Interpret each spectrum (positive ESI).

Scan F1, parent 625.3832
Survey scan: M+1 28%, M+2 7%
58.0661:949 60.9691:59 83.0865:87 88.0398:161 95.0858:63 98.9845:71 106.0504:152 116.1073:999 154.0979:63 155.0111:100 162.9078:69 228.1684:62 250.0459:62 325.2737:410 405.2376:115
Fragments with one fitting formula: 154.0979 C7H12N3O+, 116.1073 C6H14NO+, 106.0504 C3H8NO3+, 95.0858 C7H11+, 88.0398 C3H6NO2+, 83.0865 C6H11+. No formula scored well. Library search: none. tR 58 s. CE 40.

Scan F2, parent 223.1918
58.0661:427[C3H8N+] 70.0660:999[C4H8N+] 72.0817:219[C4H10N+] 84.0815:365[C5H10N+] 85.0767:185[C4H9N2+] 94.0659:180[C6H8N+] 96.0814:460[C6H10N+] 97.0766:472[C5H9N2+] 97.0846:224 98.0607:343 98.0792:239 98.0970:799[C6H12N+] 108.0813:519[C7H10N+] 109.0846:338 110.0969:237[C7H12N+] 111.0924:236[C6H11N2+] 122.0968:296 123.0919:260[C7H11N2+] 124.1124:214[C8H14N+ (loss of C4H9N3)] 126.0917:386 127.0952:253 135.0917:356 137.1073:426[C8H13N2+ (loss of C4H10N2)] 138.0915:175[C6H10N4+•] 140.1071:176 148.0758:450 150.1275:218[C10H16N+ (loss of C2H7N3)] 154.1227:387 163.1225:176 165.1016:174 165.1387:243[C10H17N2+ (loss of C2H6N2)] 166.1225:435[C8H14N4+•] 177.1386:495[C11H17N2+ (loss of CH6N2)] 179.1267:353 194.1662:217[C11H20N3+ (loss of CH3N)] 205.1339:206
Tentative composition C12H23N4+. This ion alone may not settle the call. The spectrum may be mixed. tR 89 s. CE 40.

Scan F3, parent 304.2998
56.0504:27 58.0661:371[C3H8N+] 70.0661:48[C4H8N+] 72.0816:36 84.0815:29 86.0970:42[C5H12N+] 91.0548:999[C7H7+] 108.0812:21 120.0813:27 122.0967:41 132.0811:23 134.0965:67 136.1120:46[C9H14N+] 146.0967:31 149.1073:130 162.1282:26 163.1229:263 175.1231:20 192.1499:20 204.1507:24 206.1664:26 212.2370:201 220.1810:41 247.1924:25 261.2064:21 304.3001:779[C21H38N+ (precursor)]
[M]+ of C21H38N; probably Benzododecinium, CCCCCCCCCCCC[N+](C)(C)Cc1ccccc1 or a near isomer. Class: Benzene and substituted derivatives. The spectrum may be mixed. tR 99 s. CE 40.
Structure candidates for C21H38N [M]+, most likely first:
  Benzododecinium, CCCCCCCCCCCC[N+](C)(C)Cc1ccccc1: 90%
  none of these: 10%

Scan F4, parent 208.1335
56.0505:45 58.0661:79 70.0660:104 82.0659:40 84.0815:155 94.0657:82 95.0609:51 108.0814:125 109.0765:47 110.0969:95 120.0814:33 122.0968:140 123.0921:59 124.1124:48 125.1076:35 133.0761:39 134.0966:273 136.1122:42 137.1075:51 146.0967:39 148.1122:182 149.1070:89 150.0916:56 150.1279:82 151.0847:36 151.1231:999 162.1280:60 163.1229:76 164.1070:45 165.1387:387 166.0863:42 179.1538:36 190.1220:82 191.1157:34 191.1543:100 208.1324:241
Tentative composition C12H18NO2+. The call may need more than this one scan. The spectrum may be mixed. tR 134 s. CE 40.

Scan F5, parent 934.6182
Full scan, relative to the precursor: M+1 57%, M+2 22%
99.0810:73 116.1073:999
Fragments with one fitting formula: 116.1073 C6H14NO+, 99.0810 C6H11O+. No formula scored well. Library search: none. tR 221 s. CE 40.

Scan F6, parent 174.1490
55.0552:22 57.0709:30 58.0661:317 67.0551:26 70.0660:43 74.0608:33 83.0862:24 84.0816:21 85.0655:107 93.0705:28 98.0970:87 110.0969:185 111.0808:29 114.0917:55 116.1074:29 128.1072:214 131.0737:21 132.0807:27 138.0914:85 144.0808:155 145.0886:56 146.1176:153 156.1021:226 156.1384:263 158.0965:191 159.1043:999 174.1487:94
Ion C9H20NO2+, likely [M+H]+ of C9H19NO2; structure open. The spectrum may be mixed. tR 297 s. CE 40.

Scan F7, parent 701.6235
55.0551:31 69.0708:34 79.0552:47[C6H7+] 81.0707:54[C6H9+] 83.0861:48[C6H11+] 91.0548:153[C7H7+] 95.0859:55[C7H11+] 105.0704:999[C8H9+] 105.1112:31 115.0547:35 117.0702:487[C9H9+] 119.0859:36 121.1014:33 128.0632:29 129.0701:51[C10H9+] 131.0857:520[C10H11+] 143.0858:103[C11H11+] 145.1013:198[C11H13+] 173.1330:36 184.0748:51 184.7745:31 187.1485:33 310.7629:29 355.2975:40[C20H39N2O3+] 376.3481:34 384.3251:476 401.3520:790 665.5970:357
[M+H]+ of C44H80N2O4; a weak lead is CCCCCCC(O)CCCCCCCCCCC(=O)NCc1cccc(CNC(=O)CCCCCCCCCCC(O)CCCCCC)c1 or something close to it. tR 352 s. CE 40.
Structure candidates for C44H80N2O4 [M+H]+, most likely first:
  CCCCCCC(O)CCCCCCCCCCC(=O)NCc1cccc(CNC(=O)CCCCCCCCCCC(O)CCCCCC)c1: 50%
  none of these: 50%

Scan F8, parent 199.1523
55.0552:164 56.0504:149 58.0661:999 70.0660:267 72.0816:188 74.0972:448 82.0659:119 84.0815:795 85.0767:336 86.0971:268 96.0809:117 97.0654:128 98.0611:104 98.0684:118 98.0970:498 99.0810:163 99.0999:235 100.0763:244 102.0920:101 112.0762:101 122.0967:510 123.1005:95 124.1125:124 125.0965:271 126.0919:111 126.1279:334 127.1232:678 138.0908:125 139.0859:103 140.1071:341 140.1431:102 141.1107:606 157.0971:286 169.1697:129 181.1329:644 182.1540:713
Tentative composition C11H20NO2+. What was isolated is the M+1 isotope of that ion. The spectrum may be mixed. tR 354 s. CE 40.

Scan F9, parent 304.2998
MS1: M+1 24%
56.0504:34[C3H6N+] 58.0661:257[C3H8N+] 70.0660:83[C4H8N+] 72.0816:53[C4H10N+] 82.0658:28 84.0814:60[C5H10N+] 86.0972:53[C5H12N+] 91.0549:769[C7H7+] 94.0659:32[C6H8N+] 98.0970:35[C6H12N+] 108.0812:26 120.0812:46 122.0969:49 132.0813:32 134.0966:102 135.0916:26 136.1122:44[C9H14N+] 146.0968:37 147.0923:31 148.1124:42[C10H14N+] 149.1075:194 161.1072:33 162.1275:59 163.1230:442 175.1230:26 187.1232:24 189.1391:40 191.1541:46 192.1507:29 204.1501:31 212.2376:132[C14H30N+ (loss of C7H8)] 220.1812:78 247.1926:26 261.2077:42 272.1762:24 304.3001:999[C21H38N+ (precursor)]
[M]+ of C21H38N; a weak lead is Benzododecinium, CCCCCCCCCCCC[N+](C)(C)Cc1ccccc1 or something close to it. Class: Benzene and substituted derivatives. tR 355 s. CE 40.
Structure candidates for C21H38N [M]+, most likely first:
  Benzododecinium, CCCCCCCCCCCC[N+](C)(C)Cc1ccccc1: 56%
  none of these: 44%

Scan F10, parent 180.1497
56.0505:83[C3H6N+] 58.0661:84[C3H8N+] 67.0551:54[C5H7+] 70.0660:300[C4H8N+] 82.0660:82[C5H8N+ (loss of C5H10N2)] 83.0611:51[C4H7N2+ (loss of C6H11N)] 84.0815:128[C5H10N+ (loss of C5H8N2)] 94.0658:159[C6H8N+ (loss of C4H10N2)] 95.0610:72[C5H7N2+ (loss of C5H11N)] 95.0860:51[C7H11+ (loss of C3H7N3)] 96.0814:135[C6H10N+ (loss of C4H8N2)] 97.0767:47[C5H9N2+ (loss of C5H9N)] 98.0971:44[C6H12N+ (loss of C4H6N2)] 106.0656:45[C7H8N+ (loss of C3H10N2)] 108.0814:153[C7H10N+ (loss of C3H8N2)] 109.0767:74[C6H9N2+ (loss of C4H9N)] 110.0968:131[C7H12N+ (loss of C3H6N2)] 111.0922:113[C6H11N2+ (loss of C4H7N)] 120.0812:301 121.0763:55[C7H9N2+ (loss of C3H9N)] 121.0847:47 122.0968:256 123.0921:322[C7H11N2+ (loss of C3H7N)] 124.0765:46 134.0967:113 135.0918:59 136.1123:51[C9H14N+ (loss of CH4N2)] 137.1070:222 138.0918:348 138.1025:72[C7H12N3+ (loss of C3H6)] 138.1278:73[C9H16N+ (loss of CH2N2)] 151.1230:335[C9H15N2+ (loss of CH3N)] 162.1278:56 163.1230:143[C10H15N2+ (loss of NH3)] 165.0983:69 180.1500:999[C10H18N3+ (precursor)]
The ion is C10H18N3+. The spectrum may be mixed. tR 419 s. CE 40.

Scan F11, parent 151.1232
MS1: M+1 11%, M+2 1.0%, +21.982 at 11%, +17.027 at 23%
56.0513:24 58.0669:11 67.0560:24 70.0668:20 79.0558:32 80.0502:19[C5H6N+ (loss of C4H9N)] 81.0714:23 82.0658:36[C5H8N+ (loss of C4H7N)] 83.0619:20 91.0548:35[C7H7+ (loss of C2H8N2)] 93.0704:31[C7H9+ (loss of C2H6N2)] 94.0658:87[C6H8N+ (loss of C3H7N)] 95.0610:130[C5H7N2+ (loss of C4H8)] 96.0814:23[C6H10N+ (loss of C3H5N)] 97.0773:11 105.0705:30[C8H9+ (loss of CH6N2)] 106.0657:26[C7H8N+ (loss of C2H7N)] 107.0742:17 107.0858:36[C8H11+ (loss of CH4N2)] 108.0813:90[C7H10N+ (loss of C2H5N)] 109.0765:79[C6H9N2+ (loss of C3H6)] 109.1015:25[C8H13+ (loss of CH2N2)] 110.0969:41[C7H12N+ (loss of C2H3N)] 117.0701:31 119.0733:21 120.0813:16 122.0968:268 123.0919:40[C7H11N2+ (loss of C2H4)] 124.0758:16 124.1127:13 132.0808:17 133.0762:13 134.0600:13 134.0965:460 136.0993:99 151.1226:999[C9H15N2+ (precursor)]
Ion C9H15N2+, likely [M+H]+ of C9H14N2; structure open. tR 449 s. CE 40.

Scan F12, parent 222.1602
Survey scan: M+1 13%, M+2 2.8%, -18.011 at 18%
56.0504:11[C3H6N+] 57.0456:11[C2H5N2+] 58.0659:8[C3H8N+] 70.0660:18[C4H8N+] 79.0549:7[C6H7+] 85.0767:15[C4H9N2+] 93.0578:10 94.0656:13[C6H8N+] 96.0813:94[C6H10N+] 97.0766:132[C5H9N2+] 98.0845:53 108.0812:95[C7H10N+] 110.0971:11[C7H12N+] 115.0870:32[C5H11N2O+] 120.0810:10 122.0965:11 124.0761:6[C7H10NO+ (loss of C5H10N2)] 126.0916:90[C7H12NO+ (loss of C5H8N2)] 134.0965:7 135.0805:8 135.0916:10 137.1074:6[C8H13N2+ (loss of C4H7NO)] 138.0913:17[C8H12NO+ (loss of C4H8N2)] 146.0964:17[C10H12N+ (loss of C2H8N2O)] 148.1120:13[C10H14N+ (loss of C2H6N2O)] 150.0915:12[C9H12NO+ (loss of C3H8N2)] 160.1122:18[C11H14N+ (loss of CH6N2O)] 164.1067:10 165.1019:13 165.1386:44[C10H17N2+ (loss of C2H3NO)] 167.1179:18[C9H15N2O+ (loss of C3H5N)] 178.1226:71[C11H16NO+ (loss of CH4N2)] 187.1233:7[C12H15N2+ (loss of H2O + NH3)] 204.1501:7[C12H18N3+ (loss of H2O)] 205.1334:17 222.1600:999[C12H20N3O+ (precursor)]
Tentative composition C12H20N3O+. tR 545 s. CE 40.

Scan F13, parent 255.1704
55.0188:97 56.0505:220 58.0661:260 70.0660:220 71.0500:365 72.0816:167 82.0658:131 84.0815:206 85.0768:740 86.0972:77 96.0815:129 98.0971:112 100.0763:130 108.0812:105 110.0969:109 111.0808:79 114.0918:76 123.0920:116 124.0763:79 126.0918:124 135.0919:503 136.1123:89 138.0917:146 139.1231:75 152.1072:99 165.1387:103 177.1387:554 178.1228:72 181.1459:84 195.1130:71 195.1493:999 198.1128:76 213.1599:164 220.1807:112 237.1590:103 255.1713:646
Mass differences fit C2H4O2 to 195.1493. Fragments with one fitting formula: 138.0917 C8H12NO+, 136.1123 C9H14N+, 126.0918 C7H12NO+, 124.0763 C7H10NO+, 123.0920 C7H11N2+, 114.0918 C6H12NO+, 111.0808 C7H11O+, 110.0969 C7H12N+, 108.0812 C7H10N+, 100.0763 C5H10NO+, 98.0971 C6H12N+, 96.0815 C6H10N+, 86.0972 C5H12N+, 85.0768 C4H9N2+, 84.0815 C5H10N+, 82.0658 C5H8N+, 72.0816 C4H10N+, 71.0500 C4H7O+, 70.0660 C4H8N+. No formula scored well. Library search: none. The spectrum may be mixed. tR 610 s. CE 40.

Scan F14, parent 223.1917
58.0661:408[C3H8N+] 70.0660:999[C4H8N+] 84.0815:387[C5H10N+] 94.0659:240[C6H8N+] 96.0814:441[C6H10N+] 97.0766:518[C5H9N2+] 97.0845:245 98.0606:372 98.0791:274 98.0970:927[C6H12N+] 108.0813:522[C7H10N+] 109.0845:317 110.0969:266[C7H12N+] 111.0923:243[C6H11N2+] 122.0968:306 123.0919:300[C7H11N2+] 124.1124:210[C8H14N+ (loss of C4H9N3)] 126.0916:417 127.0951:301 135.0917:284 137.1073:348[C8H13N2+ (loss of C4H10N2)] 138.0916:251[C6H10N4+•] 140.1072:172 148.0758:493 150.1279:225[C10H16N+ (loss of C2H7N3)] 154.1227:408 163.1229:217[C10H15N2+ (loss of C2H8N2)] 164.1070:173 165.1011:183 165.1389:231[C10H17N2+ (loss of C2H6N2)] 166.1224:372[C8H14N4+•] 177.1388:475[C11H17N2+ (loss of CH6N2)] 179.1266:341 181.1331:172 194.1665:211[C11H20N3+ (loss of CH3N)] 205.1331:205
Tentative composition C12H23N4+. This ion alone may not settle the call. The spectrum may be mixed. tR 681 s. CE 40.

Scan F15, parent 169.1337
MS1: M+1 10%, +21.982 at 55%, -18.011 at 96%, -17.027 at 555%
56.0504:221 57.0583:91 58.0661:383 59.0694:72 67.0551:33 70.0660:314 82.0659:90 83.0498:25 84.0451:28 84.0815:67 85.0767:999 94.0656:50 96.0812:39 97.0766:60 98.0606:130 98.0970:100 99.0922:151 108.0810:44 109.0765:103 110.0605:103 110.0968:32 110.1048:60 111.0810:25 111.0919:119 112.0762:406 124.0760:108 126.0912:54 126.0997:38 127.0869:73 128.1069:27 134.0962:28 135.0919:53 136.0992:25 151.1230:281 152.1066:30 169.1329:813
Mass differences fit H2O to 151.1230, C2H7N to 124.0760, C3H9N to 110.0605. Fragments with one fitting formula: 127.0869 C6H11N2O+, 124.0760 C7H10NO+, 112.0762 C6H10NO+, 111.0919 C6H11N2+, 110.0605 C6H8NO+, 109.0765 C6H9N2+, 99.0922 C5H11N2+, 98.0970 C6H12N+, 98.0606 C5H8NO+, 97.0766 C5H9N2+, 85.0767 C4H9N2+, 84.0815 C5H10N+, 82.0659 C5H8N+, 70.0660 C4H8N+. No formula scored well. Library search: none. tR 710 s. CE 40.

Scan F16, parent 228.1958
58.0661:999[C3H8N+] 59.0501:93[C3H7O+] 59.0613:95 70.0660:109[C4H8N+] 71.0501:82[C4H7O+] 72.0817:70[C4H10N+] 74.0609:328[C3H8NO+] 83.0499:88[C5H7O+] 84.0815:222[C5H10N+] 85.0766:140 96.0448:58[C5H6NO+] 98.0605:58[C5H8NO+] 98.0970:92[C6H12N+] 112.0761:274[C6H10NO+] 113.0713:128 116.0710:56[C5H10NO2+] 124.0756:86[C7H10NO+] 125.0712:219 125.0966:85[C8H13O+] 126.0912:55[C7H12NO+] 127.0869:92 128.1073:99[C7H14NO+] 153.1021:78 154.1227:69[C9H16NO+ (loss of C4H10O)] 155.1178:242 158.1175:74[C8H16NO2+ (loss of C5H10)] 167.1179:148 168.1128:393 168.1372:184 169.1334:57 198.1602:197 199.1443:87 210.1590:62 212.1177:52 213.1259:83 228.1949:283[C13H26NO2+ (precursor)]
Tentative composition C13H26NO2+. The spectrum may be mixed. tR 794 s. CE 40.

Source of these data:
Organism: Mus musculus
MS platform: Thermo Q Exactive Plus Orbitrap
Study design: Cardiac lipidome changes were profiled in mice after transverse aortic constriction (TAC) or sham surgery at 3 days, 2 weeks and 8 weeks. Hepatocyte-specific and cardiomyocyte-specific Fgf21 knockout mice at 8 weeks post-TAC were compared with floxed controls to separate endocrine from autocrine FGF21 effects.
Sample metadata: time: 8 weeks post-surgery; treatment: transverse aortic constriction; method: positive ion mode, reversed phase C18; genotype: cardiomyocyte-specific Fgf21 knockout (aMHC-Cre); material: heart
Title: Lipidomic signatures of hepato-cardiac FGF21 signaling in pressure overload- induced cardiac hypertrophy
